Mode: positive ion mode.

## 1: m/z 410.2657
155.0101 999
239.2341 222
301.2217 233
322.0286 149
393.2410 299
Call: Tentatively CPA(16:0/0:0), CCCCCCCCCCCCCCCC(=O)OCC1COP(=O)(O)O1 or a related isomer (C19H37O6P, [M+NH4]+). Retention 22.6 min. CE 25.
Chance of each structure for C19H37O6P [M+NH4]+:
0.36 CPA(16:0/0:0), CCCCCCCCCCCCCCCC(=O)OCC1COP(=O)(O)O1
0.64 not listed
Fragment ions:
155.0101 = C3H8O5P+
393.2410 = C19H38O6P+

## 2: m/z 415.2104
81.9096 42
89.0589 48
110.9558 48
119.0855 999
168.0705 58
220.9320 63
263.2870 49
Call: Tentative composition C24H31O6+. Retention 22.6 min. CE 25.
Chance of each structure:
0.48 Schizandrin, COc1cc2c(c(OC)c1OC)-c1c(cc(OC)c(OC)c1OC)CC(C)(O)C(C)C2 as [M+H-H2O]+
0.08 Dimethyldibenzylidene sorbitol, Cc1ccc(C2OC3COC(c4ccc(C)c(C)c4)OC3C(C(O)CO)O2)cc1C as [M+H]+
0.03 CCc1ccc(C2OC3COC(c4ccc(CC)cc4)OC3C(C(O)CO)O2)cc1 as [M+H]+
0.41 not listed
Fragment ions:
119.0855 = C9H11+

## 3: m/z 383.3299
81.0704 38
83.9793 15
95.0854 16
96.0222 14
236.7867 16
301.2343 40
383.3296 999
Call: Tentative composition C27H43O+. Retention 22.6 min. CE 25.

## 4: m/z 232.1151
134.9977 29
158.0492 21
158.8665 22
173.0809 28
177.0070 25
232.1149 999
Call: Tentative composition C8H19NNaO5+. Another ion of the same compound would help confirm this. Retention 22.6 min. CE 25.

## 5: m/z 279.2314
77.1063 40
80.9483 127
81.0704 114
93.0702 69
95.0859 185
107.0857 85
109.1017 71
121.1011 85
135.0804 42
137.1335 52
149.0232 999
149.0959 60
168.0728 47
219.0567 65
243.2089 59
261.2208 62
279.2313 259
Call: Composition C18H31O2+; not identified further. The spectrum may be mixed. Retention 22.6 min. CE 25.

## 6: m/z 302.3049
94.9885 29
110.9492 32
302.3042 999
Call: Tentative composition C18H40NO2+. This scan alone may not settle the call. Retention 22.6 min. CE 25.

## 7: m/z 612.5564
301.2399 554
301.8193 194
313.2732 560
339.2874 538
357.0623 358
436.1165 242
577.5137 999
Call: Composition C37H74NO5+; not identified further. Retention 22.6 min. CE 25.

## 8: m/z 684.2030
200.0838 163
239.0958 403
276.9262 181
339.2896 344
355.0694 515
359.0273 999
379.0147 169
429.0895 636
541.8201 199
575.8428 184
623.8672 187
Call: Likely siloxane background ion. Retention 22.6 min. CE 25.

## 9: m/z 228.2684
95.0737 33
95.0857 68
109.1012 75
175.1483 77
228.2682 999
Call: Tentative composition C15H34N+. The spectrum may be mixed. Retention 22.6 min. CE 25.

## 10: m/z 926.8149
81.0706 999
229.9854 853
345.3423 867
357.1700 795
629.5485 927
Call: Likely formula C59H104O6 ([M+NH4]+, ion C59H108NO6+). Likely class: Glycerolipids. Retention 22.6 min. CE 25.
Fragment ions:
81.0706 = C6H9+
357.1700 = C21H25O5+
629.5485 = C41H73O4+

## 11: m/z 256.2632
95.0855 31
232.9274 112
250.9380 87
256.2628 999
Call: Tentative composition C16H34NO+. This spectrum alone may not be enough to confirm it. Retention 22.6 min. CE 25.

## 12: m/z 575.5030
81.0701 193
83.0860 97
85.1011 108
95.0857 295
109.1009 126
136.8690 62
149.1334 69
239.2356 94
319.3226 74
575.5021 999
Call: Tentative composition C37H67O4+. Retention 22.7 min. CE 25.
Fragment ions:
81.0701 = C6H9+
83.0860 = C6H11+
85.1011 = C6H13+
95.0857 = C7H11+
109.1009 = C8H13+
149.1334 = C11H17+
575.5021 = precursor

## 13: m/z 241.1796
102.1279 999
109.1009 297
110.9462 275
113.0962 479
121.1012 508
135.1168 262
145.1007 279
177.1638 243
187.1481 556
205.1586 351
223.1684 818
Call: Composition C14H25O3+; not identified further. Retention 22.7 min. CE 25.
Fragment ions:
109.1009 = C8H13+
113.0962 = C7H13O+
121.1012 = C9H13+
135.1168 = C10H15+
145.1007 = C11H13+
177.1638 = C13H21+
187.1481 = C14H19+
205.1586 = C14H21O+

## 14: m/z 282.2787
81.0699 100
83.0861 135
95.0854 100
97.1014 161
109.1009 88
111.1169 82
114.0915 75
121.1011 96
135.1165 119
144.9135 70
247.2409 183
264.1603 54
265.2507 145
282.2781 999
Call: Composition C18H36NO+; not identified further. Likely class: Fatty Acyls. Retention 22.7 min. CE 25.
Fragment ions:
81.0699 = C6H9+
83.0861 = C6H11+
95.0854 = C7H11+
97.1014 = C7H13+
109.1009 = C8H13+
111.1169 = C8H15+
114.0915 = C6H12NO+
121.1011 = C9H13+
135.1165 = C10H15+
282.2781 = precursor

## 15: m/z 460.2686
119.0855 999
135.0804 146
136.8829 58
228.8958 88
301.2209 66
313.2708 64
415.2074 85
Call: Tentative composition C26H38NO6+. This scan alone may not settle the call. Retention 22.7 min. CE 25.
Fragment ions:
119.0855 = C9H11+
135.0804 = C9H11O+

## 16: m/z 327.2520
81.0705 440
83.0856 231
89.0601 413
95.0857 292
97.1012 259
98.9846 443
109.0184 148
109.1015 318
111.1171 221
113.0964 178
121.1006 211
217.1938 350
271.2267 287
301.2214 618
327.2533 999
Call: Tentative composition C19H35O4+. Retention 22.7 min. CE 25.
Fragment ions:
81.0705 = C6H9+
83.0856 = C6H11+
95.0857 = C7H11+
97.1012 = C7H13+
109.1015 = C8H13+
111.1171 = C8H15+
113.0964 = C7H13O+
121.1006 = C9H13+
271.2267 = C16H31O3+
327.2533 = precursor

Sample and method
Organism: Mus musculus
Mass spectrometer: Thermo Q Exactive Plus Orbitrap
Study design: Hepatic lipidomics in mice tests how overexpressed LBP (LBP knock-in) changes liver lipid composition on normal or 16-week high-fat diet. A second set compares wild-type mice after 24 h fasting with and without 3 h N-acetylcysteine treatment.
Run details: material: liver; genotype: wild type; treatment: 24 h fasting, no NAC; method: positive mode, reversed phase C18
Dataset: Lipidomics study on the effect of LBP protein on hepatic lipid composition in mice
